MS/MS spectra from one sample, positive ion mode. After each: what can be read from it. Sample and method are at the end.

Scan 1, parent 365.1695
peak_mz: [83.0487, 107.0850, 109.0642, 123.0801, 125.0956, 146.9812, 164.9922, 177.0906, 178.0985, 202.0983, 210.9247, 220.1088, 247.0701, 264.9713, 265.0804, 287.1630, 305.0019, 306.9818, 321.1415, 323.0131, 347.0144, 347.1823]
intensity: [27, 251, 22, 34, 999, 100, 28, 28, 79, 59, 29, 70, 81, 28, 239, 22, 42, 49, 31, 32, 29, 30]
label: [null, "C8H11+", null, null, "C8H13O+", "C2H5NaO4P+", null, null, null, null, null, null, "C8H17NaO5P+", null, "C8H19NaO6P+", null, null, null, null, null, null, null]
Annotation: Likely formula C14H31O7P ([M+Na]+, ion C14H31NaO7P+). This scan alone may not settle the call. Estimated probability 0.71. Retention 437 s.
Chance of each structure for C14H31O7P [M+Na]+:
35% bis(2-butoxyethyl) 2-hydroxyethyl phosphate, CCCCOCCOP(=O)(OCCO)OCCOCCCC
65% other

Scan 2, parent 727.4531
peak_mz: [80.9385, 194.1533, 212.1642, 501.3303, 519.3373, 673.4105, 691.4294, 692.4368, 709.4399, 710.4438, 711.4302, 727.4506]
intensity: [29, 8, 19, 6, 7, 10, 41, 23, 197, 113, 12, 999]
label: [null, null, "C12H22NO2+", null, null, null, "C41H59N2O7+", "C41H60N2O7+•", "C41H61N2O8+", null, null, "C41H63N2O9+ (precursor)"]
Annotation: Likely formula C41H62N2O9 ([M+H]+, ion C41H63N2O9+). Estimated probability 0.76. Retention 440 s.

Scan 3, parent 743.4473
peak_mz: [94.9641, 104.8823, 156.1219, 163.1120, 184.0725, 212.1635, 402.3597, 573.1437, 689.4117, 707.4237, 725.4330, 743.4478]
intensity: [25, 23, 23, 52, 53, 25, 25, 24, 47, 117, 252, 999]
label: [null, null, null, "C11H15O+", "C9H12O4+•", "C12H22NO2+", "C26H46N2O+•", null, "C41H57N2O7+", "C41H59N2O8+", "C41H61N2O9+", "C41H63N2O10+ (precursor)"]
Annotation: Best ion formula, uncertain: C41H63N2O10+. Estimated probability 0.60. Retention 439 s.

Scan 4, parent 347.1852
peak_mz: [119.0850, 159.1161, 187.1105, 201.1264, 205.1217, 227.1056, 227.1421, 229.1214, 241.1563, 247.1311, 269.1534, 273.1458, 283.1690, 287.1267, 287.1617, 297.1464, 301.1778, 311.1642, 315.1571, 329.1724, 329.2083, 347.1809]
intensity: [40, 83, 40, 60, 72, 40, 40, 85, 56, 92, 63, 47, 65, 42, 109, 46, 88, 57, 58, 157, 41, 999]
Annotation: Mass differences fit H2O to 329.1724, CH2O2 to 301.1778, CH2O2 + H2O to 283.1690, C6H10O4 to 201.1264. Fragments with one fitting formula: 159.1161 C12H15+, 119.0850 C9H11+. Retention 453 s.

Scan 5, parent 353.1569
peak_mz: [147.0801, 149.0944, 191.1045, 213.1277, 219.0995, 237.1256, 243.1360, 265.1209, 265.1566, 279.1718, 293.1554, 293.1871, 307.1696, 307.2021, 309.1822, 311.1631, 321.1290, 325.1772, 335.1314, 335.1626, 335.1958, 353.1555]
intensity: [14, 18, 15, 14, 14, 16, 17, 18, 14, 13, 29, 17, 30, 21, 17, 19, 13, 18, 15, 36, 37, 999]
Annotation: Likely calcium adduct ion: CaC16H29N2O2S+. Estimated probability 0.63. Retention 458 s.

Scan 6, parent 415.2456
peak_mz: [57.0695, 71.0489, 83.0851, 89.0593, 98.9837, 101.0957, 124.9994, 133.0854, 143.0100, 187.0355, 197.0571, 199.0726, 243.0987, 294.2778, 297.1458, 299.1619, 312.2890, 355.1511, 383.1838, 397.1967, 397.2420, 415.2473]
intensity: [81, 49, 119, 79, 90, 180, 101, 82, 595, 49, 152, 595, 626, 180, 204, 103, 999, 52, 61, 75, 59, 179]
label: ["C4H9+", "C4H7O+", "C6H11+", "C4H9O2+", "H4O4P+", "C6H13O+", "C2H6O4P+", "C6H13O3+", "C2H8O5P+", "C4H12O6P+", "C6H14O5P+", "C6H16O5P+", "C8H20O6P+", null, "C12H26O6P+", null, null, null, null, null, null, "C18H40O8P+ (precursor)"]
Annotation: Composition C18H40O8P+; not identified further. Class: Organic phosphoric acids and derivatives. Estimated probability 0.99. Retention 484 s.

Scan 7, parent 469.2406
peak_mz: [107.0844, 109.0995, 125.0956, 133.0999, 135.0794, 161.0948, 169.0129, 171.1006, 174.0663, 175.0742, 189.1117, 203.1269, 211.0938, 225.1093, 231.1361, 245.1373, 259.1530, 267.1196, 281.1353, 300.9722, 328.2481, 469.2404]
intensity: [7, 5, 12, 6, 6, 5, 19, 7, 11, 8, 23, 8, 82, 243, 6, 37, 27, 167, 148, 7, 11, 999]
label: [null, null, "C8H13O+", null, null, null, "C7H5O5+", null, null, null, "C9H17O4+", null, "C9H16NaO4+", "C10H18NaO4+", null, "C12H21O5+", "C13H23O5+", "C12H20NaO5+", "C13H22NaO5+", null, null, "C22H38NaO9+ (precursor)"]
Annotation: Best ion formula, uncertain: C22H38NaO9+. Retention 483 s.

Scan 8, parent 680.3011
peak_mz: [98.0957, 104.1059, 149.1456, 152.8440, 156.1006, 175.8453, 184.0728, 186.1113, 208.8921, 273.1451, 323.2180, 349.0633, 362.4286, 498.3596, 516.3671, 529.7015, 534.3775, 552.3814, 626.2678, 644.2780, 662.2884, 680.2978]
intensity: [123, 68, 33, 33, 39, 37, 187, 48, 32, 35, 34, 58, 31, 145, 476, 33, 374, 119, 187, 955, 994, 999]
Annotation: Mass differences fit H2O to 662.2884, 2 H2O to 644.2780, 3 H2O to 626.2678. Fragments with one fitting formula: 98.0957 C6H12N+. Retention 448 s.

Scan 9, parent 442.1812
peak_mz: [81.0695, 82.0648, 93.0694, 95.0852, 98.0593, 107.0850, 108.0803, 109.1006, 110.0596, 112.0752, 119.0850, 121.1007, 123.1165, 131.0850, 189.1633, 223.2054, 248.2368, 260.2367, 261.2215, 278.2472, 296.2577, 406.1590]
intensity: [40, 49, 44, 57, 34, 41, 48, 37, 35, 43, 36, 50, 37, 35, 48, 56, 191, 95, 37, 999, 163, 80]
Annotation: Formula candidates: C21H33NO5PS+ 0.75. Top candidate: [M+H]+ of C21H32NO5PS. If C21H33NO5PS+: main product ions: 406.1590 C21H29NO3PS+, 278.2472 C18H32NO+, 260.2367 C18H30N+, 248.2368 C17H30N+, 223.2054 C15H27O+, 189.1633 C14H21+, 121.1007 C9H13+, 112.0752 C6H10NO+, 108.0803 C7H10N+, 107.0850 C8H11+, 95.0852 C7H11+, 93.0694 C7H9+, 82.0648 C5H8N+, 81.0695 C6H9+. Retention 461 s.

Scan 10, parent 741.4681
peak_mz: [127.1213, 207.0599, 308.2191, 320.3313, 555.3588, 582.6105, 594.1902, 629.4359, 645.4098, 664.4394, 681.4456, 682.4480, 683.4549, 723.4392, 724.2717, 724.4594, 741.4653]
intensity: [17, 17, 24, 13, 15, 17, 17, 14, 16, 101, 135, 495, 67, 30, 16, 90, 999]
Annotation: Best ion formula, uncertain: C45H66NaO7+. This scan alone may not settle the call. Retention 468 s.

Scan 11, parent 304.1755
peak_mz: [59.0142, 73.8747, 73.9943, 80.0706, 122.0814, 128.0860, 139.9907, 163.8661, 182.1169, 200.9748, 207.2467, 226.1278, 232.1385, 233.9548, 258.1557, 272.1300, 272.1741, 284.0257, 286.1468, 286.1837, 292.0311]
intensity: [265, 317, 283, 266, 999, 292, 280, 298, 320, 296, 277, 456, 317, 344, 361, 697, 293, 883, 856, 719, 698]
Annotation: Best ion formula, uncertain: C14H26NO6+. This scan alone may not settle the call. Retention 457 s.

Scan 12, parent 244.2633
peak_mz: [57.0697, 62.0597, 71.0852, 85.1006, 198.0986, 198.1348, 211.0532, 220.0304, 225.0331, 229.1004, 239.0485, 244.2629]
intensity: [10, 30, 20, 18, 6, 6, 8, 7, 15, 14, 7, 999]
label: ["C4H9+", "C2H8NO+", "C5H11+", "C6H13+", null, null, null, null, null, null, null, "C15H34NO+ (precursor)"]
Annotation: Likely formula C15H33NO ([M+H]+, ion C15H34NO+). This scan alone may not settle the call. Estimated probability 0.84. Retention 455 s.
Chance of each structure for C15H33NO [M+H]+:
16% 2-(tridecan-2-ylamino)ethanol, CCCCCCCCCCCC(C)NCCO
84% other

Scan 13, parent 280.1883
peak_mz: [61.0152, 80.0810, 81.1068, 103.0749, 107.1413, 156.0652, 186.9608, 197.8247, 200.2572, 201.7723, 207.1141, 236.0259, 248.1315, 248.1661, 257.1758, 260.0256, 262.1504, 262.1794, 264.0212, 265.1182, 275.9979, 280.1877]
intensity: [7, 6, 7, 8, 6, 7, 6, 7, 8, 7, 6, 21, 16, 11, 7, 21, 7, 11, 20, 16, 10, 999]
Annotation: Composition C14H27NNaO3+; not identified further. This ion alone may not settle the call. Retention 479 s.

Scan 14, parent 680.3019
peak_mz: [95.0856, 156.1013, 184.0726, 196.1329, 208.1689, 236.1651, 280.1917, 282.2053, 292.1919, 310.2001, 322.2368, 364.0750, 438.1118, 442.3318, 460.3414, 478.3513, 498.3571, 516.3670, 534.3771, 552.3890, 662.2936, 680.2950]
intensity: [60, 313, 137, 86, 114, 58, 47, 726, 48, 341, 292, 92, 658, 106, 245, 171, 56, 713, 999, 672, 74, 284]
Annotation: Fragments with one fitting formula: 156.1013 C8H14NO2+, 95.0856 C7H11+. Retention 486 s.

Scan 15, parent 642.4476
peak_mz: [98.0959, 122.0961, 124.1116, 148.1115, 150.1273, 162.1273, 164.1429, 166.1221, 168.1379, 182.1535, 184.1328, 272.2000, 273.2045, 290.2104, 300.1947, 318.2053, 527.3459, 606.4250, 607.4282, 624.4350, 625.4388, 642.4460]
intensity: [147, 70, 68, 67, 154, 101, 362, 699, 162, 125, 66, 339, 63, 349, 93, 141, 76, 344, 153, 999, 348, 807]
label: ["C6H12N+", "C8H12N+", "C8H14N+", "C10H14N+", "C10H16N+", "C11H16N+", "C11H18N+", "C10H16NO+", "C10H18NO+", "C11H20NO+", "C10H18NO2+", "C18H26NO+", null, "C18H28NO2+", "C19H26NO2+", "C19H28NO3+", "C31H47N2O5+", "C37H56N3O4+", null, "C37H58N3O5+", null, "C37H60N3O6+ (precursor)"]
Annotation: Likely formula C37H59N3O6 ([M+H]+, ion C37H60N3O6+). Estimated probability 0.70. Retention 454 s.

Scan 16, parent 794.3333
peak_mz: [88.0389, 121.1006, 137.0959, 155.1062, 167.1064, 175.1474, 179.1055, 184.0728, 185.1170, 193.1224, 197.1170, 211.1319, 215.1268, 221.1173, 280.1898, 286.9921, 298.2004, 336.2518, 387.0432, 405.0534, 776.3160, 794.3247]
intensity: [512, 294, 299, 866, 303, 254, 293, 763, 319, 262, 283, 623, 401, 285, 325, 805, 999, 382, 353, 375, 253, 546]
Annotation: Fragments with one fitting formula: 167.1064 C10H15O2+, 155.1062 C9H15O2+, 137.0959 C9H13O+, 121.1006 C9H13+, 88.0389 C3H6NO2+. Retention 463 s.

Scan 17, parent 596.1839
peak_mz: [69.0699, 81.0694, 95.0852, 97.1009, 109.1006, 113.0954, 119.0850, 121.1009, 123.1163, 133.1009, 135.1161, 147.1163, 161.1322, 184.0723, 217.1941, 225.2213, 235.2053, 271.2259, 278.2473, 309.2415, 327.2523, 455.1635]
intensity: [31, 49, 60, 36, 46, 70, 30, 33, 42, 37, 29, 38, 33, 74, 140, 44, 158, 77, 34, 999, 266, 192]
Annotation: Mass differences fit C2H8NO4P to 455.1635. Fragments with one fitting formula: 113.0954 C7H13O+, 95.0852 C7H11+. Retention 472 s.

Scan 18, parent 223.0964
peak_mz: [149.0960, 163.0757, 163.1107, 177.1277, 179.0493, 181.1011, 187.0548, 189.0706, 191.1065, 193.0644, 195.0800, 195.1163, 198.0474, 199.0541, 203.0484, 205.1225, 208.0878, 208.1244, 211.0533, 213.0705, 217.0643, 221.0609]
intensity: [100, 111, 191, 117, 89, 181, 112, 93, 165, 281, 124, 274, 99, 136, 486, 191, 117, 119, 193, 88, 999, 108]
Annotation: Composition C12H15O4+; not identified further. This scan alone may not settle the call. Retention 466 s.

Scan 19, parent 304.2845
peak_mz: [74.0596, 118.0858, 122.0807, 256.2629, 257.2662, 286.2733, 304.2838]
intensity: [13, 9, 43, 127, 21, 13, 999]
label: ["C3H8NO+", "C5H12NO2+", "C4H12NO3+", "C16H34NO+", null, "C17H36NO2+", "C17H38NO3+ (precursor)"]
Annotation: Tentatively N,N-bis(2-hydroxyethyl)tridecan-1-amine oxide, CCCCCCCCCCCCC[N+]([O-])(CCO)CCO or a related isomer (C17H37NO3, [M+H]+). Estimated probability 0.69. Retention 481 s.
Chance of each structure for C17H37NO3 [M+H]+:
69% N,N-bis(2-hydroxyethyl)tridecan-1-amine oxide, CCCCCCCCCCCCC[N+]([O-])(CCO)CCO
31% other

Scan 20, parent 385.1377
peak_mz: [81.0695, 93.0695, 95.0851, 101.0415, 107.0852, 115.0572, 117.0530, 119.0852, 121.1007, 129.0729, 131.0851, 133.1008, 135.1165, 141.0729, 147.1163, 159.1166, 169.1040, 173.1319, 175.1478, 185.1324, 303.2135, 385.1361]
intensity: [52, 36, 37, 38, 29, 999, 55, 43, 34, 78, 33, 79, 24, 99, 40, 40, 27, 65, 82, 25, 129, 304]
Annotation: Fragments with one fitting formula: 173.1319 C13H17+, 133.1008 C10H13+, 81.0695 C6H9+. Retention 435 s.

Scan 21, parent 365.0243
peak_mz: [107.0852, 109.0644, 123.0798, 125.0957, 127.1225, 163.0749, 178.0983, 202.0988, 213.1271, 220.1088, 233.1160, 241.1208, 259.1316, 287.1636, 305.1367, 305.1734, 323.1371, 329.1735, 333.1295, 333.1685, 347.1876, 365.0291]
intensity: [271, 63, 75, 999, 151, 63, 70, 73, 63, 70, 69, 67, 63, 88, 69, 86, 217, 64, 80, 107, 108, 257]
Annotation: Fragments with one fitting formula: 127.1225 C7H15N2+, 125.0957 C8H13O+, 123.0798 C8H11O+, 109.0644 C7H9O+, 107.0852 C8H11+. Retention 441 s.

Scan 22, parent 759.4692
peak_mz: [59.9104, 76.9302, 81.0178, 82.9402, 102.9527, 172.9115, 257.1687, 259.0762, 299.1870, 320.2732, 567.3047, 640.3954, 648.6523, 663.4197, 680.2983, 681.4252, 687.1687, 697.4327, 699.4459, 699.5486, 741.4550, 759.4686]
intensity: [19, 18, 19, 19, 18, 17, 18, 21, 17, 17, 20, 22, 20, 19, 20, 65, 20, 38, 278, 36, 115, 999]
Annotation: Best ion formula, uncertain: C42H65N2O10+. The selected precursor is its M+2 isotope peak. Estimated probability 0.62. Retention 482 s.

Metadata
Source given for the study: environmental samples
Instrument: LTQ Orbitrap Elite
Study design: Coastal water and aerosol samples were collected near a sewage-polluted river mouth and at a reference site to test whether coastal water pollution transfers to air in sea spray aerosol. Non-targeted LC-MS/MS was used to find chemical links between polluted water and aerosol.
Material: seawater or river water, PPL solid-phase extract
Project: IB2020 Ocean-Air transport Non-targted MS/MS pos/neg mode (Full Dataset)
